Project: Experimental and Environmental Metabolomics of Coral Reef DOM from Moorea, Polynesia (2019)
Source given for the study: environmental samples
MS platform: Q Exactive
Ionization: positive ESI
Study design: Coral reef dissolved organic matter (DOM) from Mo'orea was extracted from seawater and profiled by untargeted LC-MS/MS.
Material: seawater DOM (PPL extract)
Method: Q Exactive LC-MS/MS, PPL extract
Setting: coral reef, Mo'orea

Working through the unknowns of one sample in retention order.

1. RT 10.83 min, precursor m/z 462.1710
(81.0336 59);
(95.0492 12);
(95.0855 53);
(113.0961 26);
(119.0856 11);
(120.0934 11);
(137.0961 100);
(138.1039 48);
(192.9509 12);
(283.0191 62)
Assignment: Low-mass fragments fit 137.0961 C9H13O+, 113.0961 C7H13O+, 95.0855 C7H11+, 95.0492 C6H7O+, 81.0336 C5H5O+. No formula scored well. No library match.

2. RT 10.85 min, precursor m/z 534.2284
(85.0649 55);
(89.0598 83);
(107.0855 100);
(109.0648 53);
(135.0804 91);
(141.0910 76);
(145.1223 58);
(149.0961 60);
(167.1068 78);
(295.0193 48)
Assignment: Low-mass fragments fit 167.1068 C10H15O2+, 141.0910 C8H13O2+, 135.0804 C9H11O+, 107.0855 C8H11+, 89.0598 C4H9O2+. Possible markers: 89.0598 (polyethylene glycol unit). Ranked ion formulas (unconfirmed): C34H32NO5+ (score 0.26, explains 91%). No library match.

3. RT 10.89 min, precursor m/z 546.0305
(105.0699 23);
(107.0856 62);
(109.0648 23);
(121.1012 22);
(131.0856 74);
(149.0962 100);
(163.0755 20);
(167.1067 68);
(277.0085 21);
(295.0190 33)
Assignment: Low-mass fragments fit 167.1067 C10H15O2+, 149.0962 C10H13O+, 131.0856 C10H11+, 107.0856 C8H11+, 105.0699 C8H9+. No formula scored well. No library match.
